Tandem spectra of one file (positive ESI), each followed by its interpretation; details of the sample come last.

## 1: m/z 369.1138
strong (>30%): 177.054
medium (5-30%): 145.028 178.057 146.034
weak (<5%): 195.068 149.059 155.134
Likely 4-Feruloylquinic acid, COc1cc(C=CC(=O)OC2C(O)CC(O)(C(=O)O)CC2O)ccc1O or a close isomer (C17H20O9, [M+H]+). Observed at 283 s.
Peaks:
177.054 C10H9O3+
149.059 C9H9O2+
145.028 C9H5O2+
Chance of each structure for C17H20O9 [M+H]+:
3-O-Feruloylquinic acid, COc1cc(C=CC(=O)OC2CC(O)(C(=O)O)CC(O)C2O)ccc1O (30%)
4-Feruloylquinic acid, COc1cc(C=CC(=O)OC2C(O)CC(O)(C(=O)O)CC2O)ccc1O (16%)
Methyl chlorogenate, COC(=O)C1(O)CC(O)C(O)C(OC(=O)C=Cc2ccc(O)c(O)c2)C1 (5%)
other (49%)

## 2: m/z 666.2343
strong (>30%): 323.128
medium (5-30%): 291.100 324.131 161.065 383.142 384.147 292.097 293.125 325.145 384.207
Ion C31H40NO15+, likely [M+NH4]+ of C31H36O15; structure open. Class: 2-arylbenzofuran flavonoids. A better scan would help confirm this. Observed at 528 s.
Peaks:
325.145 C20H21O4+
323.128 C20H19O4+
293.125 C12H21O8+
292.097 C18H14NO3+
291.100 C19H15O3+
Chance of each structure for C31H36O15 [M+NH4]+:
COc1cc(C2Oc3c(OC)cc(C=CCOC4OC(COC(=O)CC(=O)O)C(O)C(O)C4O)cc3C2COC(C)=O)ccc1O (in silico) (13%)
other (87%)

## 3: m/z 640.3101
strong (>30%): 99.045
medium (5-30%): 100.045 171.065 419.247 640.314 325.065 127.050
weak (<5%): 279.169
Best ion formula, uncertain: C28H50NO15+. A better scan would help confirm this. Observed at 654 s.
Peaks:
640.314 C28H50NO15+ (precursor)
171.065 C8H11O4+
99.045 C5H7O2+

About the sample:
Organism or sample type: Eremophila laanii
Acquired on: micrOTOF-Q II
Material: leaf extract
Phylogenetic clade: ag
Setting: eremean
Dataset: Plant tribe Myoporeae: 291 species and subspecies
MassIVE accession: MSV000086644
